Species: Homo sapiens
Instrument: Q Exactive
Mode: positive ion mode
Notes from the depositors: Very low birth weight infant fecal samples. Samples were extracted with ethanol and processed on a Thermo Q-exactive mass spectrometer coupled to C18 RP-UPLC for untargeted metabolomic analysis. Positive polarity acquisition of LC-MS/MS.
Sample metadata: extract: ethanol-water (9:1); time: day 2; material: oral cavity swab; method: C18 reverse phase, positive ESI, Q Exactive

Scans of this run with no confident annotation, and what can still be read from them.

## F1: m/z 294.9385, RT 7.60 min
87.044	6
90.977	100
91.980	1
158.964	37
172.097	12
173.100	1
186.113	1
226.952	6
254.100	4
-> Reads as inorganic or metal-containing ion. Estimated probability 0.80.

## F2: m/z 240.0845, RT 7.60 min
73.029	4	C3H5O2+
86.060	4	C4H8NO+
87.044	71	C4H7O2+
88.048	4
89.060	1
158.082	26	C7H12NO3+
159.085	2
172.097	100	C8H14NO3+
173.101	8
180.063	1
240.085	10	C9H15NNaO5+ precursor
-> Ion formula probably C9H15NNaO5+. Another ion of the same compound would help confirm this. Estimated probability 0.87.

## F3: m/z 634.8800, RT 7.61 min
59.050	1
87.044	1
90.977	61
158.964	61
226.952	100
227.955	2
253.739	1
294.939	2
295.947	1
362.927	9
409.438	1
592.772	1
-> Reads as inorganic or metal-containing ion. Estimated probability 0.80.

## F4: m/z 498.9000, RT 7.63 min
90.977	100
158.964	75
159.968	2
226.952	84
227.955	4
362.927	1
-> Reads as salt cluster ion (C7H3O10F6Na6+). Estimated probability 0.96.

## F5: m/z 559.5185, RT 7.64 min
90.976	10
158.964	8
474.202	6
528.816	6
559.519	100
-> Reads as inorganic or metal-containing ion. Estimated probability 0.65.

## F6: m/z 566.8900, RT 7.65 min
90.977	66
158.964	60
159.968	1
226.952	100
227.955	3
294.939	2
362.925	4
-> Reads as inorganic or metal-containing ion. Estimated probability 0.80.

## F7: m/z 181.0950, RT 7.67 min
73.029	14	C3H5O2+
87.044	11	C4H7O2+
100.112	11	C6H14N+
101.060	100	C5H9O2+
116.972	22
121.076	12	C7H9N2+
123.092	26
138.103	40
139.097	23
139.988	24
140.082	22
141.066	13
150.066	44
181.096	94	C7H14N2NaO2+ precursor
-> Ion formula probably C7H14N2NaO2+. The call may need more than this one scan. Estimated probability 0.66.

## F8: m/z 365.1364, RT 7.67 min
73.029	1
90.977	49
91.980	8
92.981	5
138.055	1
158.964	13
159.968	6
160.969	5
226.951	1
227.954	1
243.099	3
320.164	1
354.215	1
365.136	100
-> Ion formula probably C20H22NaO5+. Another ion of the same compound would help confirm this.

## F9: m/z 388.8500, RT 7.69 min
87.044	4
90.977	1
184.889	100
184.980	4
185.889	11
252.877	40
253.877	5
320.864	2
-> Reads as inorganic or metal-containing ion. Estimated probability 0.80.

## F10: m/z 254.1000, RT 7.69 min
69.070	2
86.060	3
87.044	60	C4H7O2+
88.047	3
101.060	8	C5H9O2+
158.082	2
172.097	100	C8H14NO3+
173.101	10
184.889	17
185.889	3
186.113	8	C9H16NO3+
194.079	6	C8H13NNaO3+
212.238	2
254.099	15	C10H17NNaO5+ precursor
-> Tentatively 2-[acetyl(2-acetyloxyethyl)amino]ethyl acetate, CC(=O)OCCN(CCOC(C)=O)C(C)=O (C10H17NO5, [M+Na]+). Likely class: Carboxylic acids and derivatives. Estimated probability 0.64.
Candidates for C10H17NO5 [M+Na]+, with the chance of each: 2-[acetyl(2-acetyloxyethyl)amino]ethyl acetate, CC(=O)OCCN(CCOC(C)=O)C(C)=O, p=64%; other, p=36%

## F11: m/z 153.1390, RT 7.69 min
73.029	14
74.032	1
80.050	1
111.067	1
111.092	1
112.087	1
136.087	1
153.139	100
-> Ion formula probably C9H17N2+.

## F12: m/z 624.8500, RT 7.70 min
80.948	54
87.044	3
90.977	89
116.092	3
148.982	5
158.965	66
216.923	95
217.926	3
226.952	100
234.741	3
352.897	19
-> Reads as inorganic or metal-containing ion. Estimated probability 0.80.

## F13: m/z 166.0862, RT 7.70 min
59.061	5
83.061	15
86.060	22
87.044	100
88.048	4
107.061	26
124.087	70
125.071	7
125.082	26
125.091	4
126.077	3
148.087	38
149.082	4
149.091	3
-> Ion formula probably C9H12NO2+.

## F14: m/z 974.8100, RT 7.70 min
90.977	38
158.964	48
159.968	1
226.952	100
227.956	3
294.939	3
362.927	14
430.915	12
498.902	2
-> Reads as salt cluster ion (C14H10O24F6Na13+). Estimated probability 0.88.

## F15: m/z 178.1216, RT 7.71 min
58.066	20	C3H8N+
91.054	12	C7H7+
100.076	20	C5H10NO+
118.086	25
119.049	48	C8H7O+
119.090	6
120.052	4
121.076	10
136.087	8
138.103	7
138.993	18
161.108	6
162.103	13
178.123	100	C11H16NO+ precursor
-> Ion formula probably C11H16NO+. Estimated probability 0.61.

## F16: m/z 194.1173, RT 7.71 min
58.066	18	C3H8N+
59.074	1
86.060	1
87.044	3	C4H7O2+
107.049	2	C7H7O+
124.087	1
135.044	53	C8H7O2+
135.092	2
135.117	1
136.048	5
136.087	4
152.118	1
176.082	1
194.118	100	C11H16NO2+ precursor
-> [M]+ of C11H16NO2; a weak lead is (4-carboxyphenyl)methyl-trimethylazanium, C[N+](C)(C)Cc1ccc(C(=O)O)cc1 or something close to it. Estimated probability 0.52.
Candidates for C11H16NO2 [M]+, with the chance of each: (4-carboxyphenyl)methyl-trimethylazanium, C[N+](C)(C)Cc1ccc(C(=O)O)cc1, p=34%; (3-carboxyphenyl)methyl-trimethylazanium, C[N+](C)(C)Cc1cccc(C(=O)O)c1, p=6%; other, p=60%

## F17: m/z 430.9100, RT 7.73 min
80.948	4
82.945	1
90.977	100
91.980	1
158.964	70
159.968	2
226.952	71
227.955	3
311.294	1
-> Reads as inorganic or metal-containing ion. Estimated probability 0.80.

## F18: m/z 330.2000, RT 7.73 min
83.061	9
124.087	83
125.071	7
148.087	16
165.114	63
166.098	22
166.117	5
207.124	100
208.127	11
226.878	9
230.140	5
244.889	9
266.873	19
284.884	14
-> By mass alone: 125.071 C6H9N2O+, 83.061 C4H7N2+.

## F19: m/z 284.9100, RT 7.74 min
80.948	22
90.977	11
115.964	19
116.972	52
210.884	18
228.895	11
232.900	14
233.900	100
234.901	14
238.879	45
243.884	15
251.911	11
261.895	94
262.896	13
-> Reads as inorganic or metal-containing ion. Estimated probability 0.80.

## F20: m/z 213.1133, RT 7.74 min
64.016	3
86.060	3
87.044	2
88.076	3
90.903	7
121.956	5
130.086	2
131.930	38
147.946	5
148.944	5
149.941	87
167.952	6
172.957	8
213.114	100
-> Reads as inorganic or metal-containing ion. Estimated probability 0.80.

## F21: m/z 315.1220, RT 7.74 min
87.044	1
105.034	17	C7H5O+ benzoyl
124.087	2
149.060	100	C9H9O2+ (piece *CCOC(=O)c1ccccc1)
150.063	11
209.876	2
235.871	2
239.887	2
263.866	2
267.897	2
268.912	2
269.898	3
292.913	3
308.901	2
-> Likely Diethylene glycol dibenzoate, O=C(OCCOCCOC(=O)c1ccccc1)c1ccccc1 (C18H18O5, [M+H]+). This scan alone may not settle the call. Estimated probability 0.80.
Candidates for C18H18O5 [M+H]+, with the chance of each: Diethylene glycol dibenzoate, O=C(OCCOCCOC(=O)c1ccccc1)c1ccccc1, p=80%; other, p=20%

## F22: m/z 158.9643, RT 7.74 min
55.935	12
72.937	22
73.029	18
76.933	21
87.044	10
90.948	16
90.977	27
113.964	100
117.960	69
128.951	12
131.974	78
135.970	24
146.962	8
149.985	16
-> Reads as inorganic or metal-containing ion. Estimated probability 0.80.

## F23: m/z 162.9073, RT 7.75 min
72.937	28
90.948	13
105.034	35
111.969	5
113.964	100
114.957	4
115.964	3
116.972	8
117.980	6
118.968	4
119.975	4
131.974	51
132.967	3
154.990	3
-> Reads as inorganic or metal-containing ion. This scan alone may not settle the call. Estimated probability 0.78.

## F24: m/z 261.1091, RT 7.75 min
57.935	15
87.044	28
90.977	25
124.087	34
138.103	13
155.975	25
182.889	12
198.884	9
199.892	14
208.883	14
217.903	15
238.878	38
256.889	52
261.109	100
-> Ion formula probably C13H18NaO4+. Another ion of the same compound would help confirm this. Much of the strong signal is not assigned to this ion.

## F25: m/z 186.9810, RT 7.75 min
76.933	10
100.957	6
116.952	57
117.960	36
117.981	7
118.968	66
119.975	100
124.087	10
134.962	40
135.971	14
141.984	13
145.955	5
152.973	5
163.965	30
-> Reads as inorganic or metal-containing ion. Estimated probability 0.80.

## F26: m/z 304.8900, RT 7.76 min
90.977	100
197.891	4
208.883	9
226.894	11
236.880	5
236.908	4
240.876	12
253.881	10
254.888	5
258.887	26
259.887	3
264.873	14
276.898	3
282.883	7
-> Reads as inorganic or metal-containing ion. Estimated probability 0.80.

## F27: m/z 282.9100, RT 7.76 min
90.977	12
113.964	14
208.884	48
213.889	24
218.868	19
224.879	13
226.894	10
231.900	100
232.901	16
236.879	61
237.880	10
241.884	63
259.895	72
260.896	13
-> Reads as inorganic or metal-containing ion. Estimated probability 0.80.

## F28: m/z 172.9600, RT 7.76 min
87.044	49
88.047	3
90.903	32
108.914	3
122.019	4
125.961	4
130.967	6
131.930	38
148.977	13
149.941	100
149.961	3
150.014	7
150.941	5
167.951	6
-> Reads as inorganic or metal-containing ion. Estimated probability 0.80.

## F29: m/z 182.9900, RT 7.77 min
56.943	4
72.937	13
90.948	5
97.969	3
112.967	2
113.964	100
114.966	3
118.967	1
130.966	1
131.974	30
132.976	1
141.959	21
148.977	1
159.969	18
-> Reads as inorganic or metal-containing ion. Estimated probability 0.80.
